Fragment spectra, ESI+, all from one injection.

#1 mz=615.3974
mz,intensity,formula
229.1911,100,C12H25N2O2+
485.2970,97,C23H41N4O7+
231.2067,80,C12H27N2O2+
597.3857,71,C30H53N4O8+
243.2067,37,C13H27N2O2+
499.3125,33,C24H43N4O7+
229.1183,32,C10H17N2O4+
119.1179,28,C5H15N2O+
211.1077,26,C10H15N2O3+
217.1911,26,C11H25N2O2+
[M+H]+ of C30H54N4O9; a weak lead is CCCCCC=CC(=O)N(O)CCCCCNC(=O)CC(O)(CC(=O)NCCCCCN(O)C(=O)CCC(C)C)C(=O)O or something close to it. Likely class: Fatty Acyls. Confidence 0.51. Retention time: 5.8 min.

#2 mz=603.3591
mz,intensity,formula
145.1336,100,C7H17N2O+
401.2395,53,
259.2381,51,C14H31N2O2+
255.1340,49,C12H19N2O4+
231.2068,39,C12H27N2O2+
217.1912,34,C11H25N2O2+
229.1184,32,C10H17N2O4+
473.2966,30,C22H41N4O7+
541.3594,28,C27H49N4O7+
211.1078,28,C10H15N2O3+
Ion formula probably C28H51N4O10+. This scan alone may not settle the call. Confidence 0.57. Retention time: 5.5 min.

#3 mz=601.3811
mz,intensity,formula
257.2224,100,C14H29N2O2+
583.3703,82,C29H51N4O8+
513.3284,62,C25H45N4O7+
189.1598,61,C9H21N2O2+
443.2504,52,C20H35N4O7+
187.1441,48,C9H19N2O2+
119.1179,41,C5H15N2O+
259.2382,40,C14H31N2O2+
229.1184,36,C10H17N2O4+
102.0914,32,C5H12NO+
Ion formula probably C29H53N4O9+. Confidence 0.56. Retention time: 5.6 min.

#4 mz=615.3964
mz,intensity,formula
243.2068,100,C13H27N2O2+
597.3858,95,C30H53N4O8+
499.3127,91,C24H43N4O7+
217.1911,80,C11H25N2O2+
229.1911,63,C12H25N2O2+
485.2972,53,C23H41N4O7+
229.1183,53,C10H17N2O4+
231.2068,45,C12H27N2O2+
119.1179,43,C5H15N2O+
211.1077,42,C10H15N2O3+
[M+H]+ of C30H54N4O9; a weak lead is CCCCCC=CC(=O)N(O)CCCCCNC(=O)CC(O)(CC(=O)NCCCCCN(O)C(=O)CCC(C)C)C(=O)O or something close to it. Likely class: Fatty Acyls. Confidence 0.51. Retention time: 5.9 min.

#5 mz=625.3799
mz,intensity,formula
109.0648,100,C7H9O+
243.2068,96,C13H27N2O2+
227.1753,53,C12H23N2O2+
353.2070,44,C18H29N2O5+
367.1476,33,C12H23N4O9+
437.2265,25,
499.3126,25,C24H43N4O7+
471.3182,21,C23H43N4O6+
337.1756,20,C17H25N2O5+
119.1179,18,C5H15N2O+
C31H53N4O9+; most likely C31H52N4O9 as [M+H]+. No structure assigned. Likely class: Fatty Acyls. Confidence 0.84. Retention time: 5.9 min.

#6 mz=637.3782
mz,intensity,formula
407.1788,100,
421.1945,94,
395.1790,92,
409.1945,89,
637.3787,54,C30H54N4NaO9+ (precursor)
482.2531,26,C25H38O9+•
393.1635,20,
620.2499,19,
423.2101,17,
422.1979,15,
C30H54N4NaO9+; most likely C30H54N4O9 as [M+Na]+. No structure assigned. Another ion of the same compound would help confirm this. Confidence 0.87. Retention time: 5.8 min.

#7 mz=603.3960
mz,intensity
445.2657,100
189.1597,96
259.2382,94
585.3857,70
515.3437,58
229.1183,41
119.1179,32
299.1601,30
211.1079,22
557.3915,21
Losses from the precursor: H2O to 585.3857, CH2O2 to 557.3915. Ranked ion formulas (unconfirmed): C29H55N4O9+ (93% of fragment height). If right, neutral C29H54N4O9, [M+H]+. Assuming C29H55N4O9+: fragments: 585.3857 C29H53N4O8+, 557.3915 C28H53N4O7+, 515.3437 C25H47N4O7+, 445.2657 C20H37N4O7+, 299.1601 C14H23N2O5+, 259.2382 C14H31N2O2+, 229.1183 C10H17N2O4+, 211.1079 C10H15N2O3+, 189.1597 C9H21N2O2+, 119.1179 C5H15N2O+. Retention time: 5.8 min.

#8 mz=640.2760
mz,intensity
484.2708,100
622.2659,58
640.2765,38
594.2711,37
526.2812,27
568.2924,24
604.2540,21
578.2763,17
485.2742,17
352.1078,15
Losses from the precursor: H2O to 622.2659, 2 H2O to 604.2540, CH2O2 to 594.2711. Ranked ion formulas (unconfirmed): C34H41F2N3O5P+ (96% of fragment height). Retention time: 5.7 min.

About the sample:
Species: Pedobacter sp. CF074
Acquired on: Q Exactive
Sample metadata: extract: methanol-water (1:1); strain: Pedobacter sp. CF074; method: C18 reverse phase, positive mode, Q Exactive; medium: R2A; material: culture supernatant
Study: Populus trees 153 microbial isolates
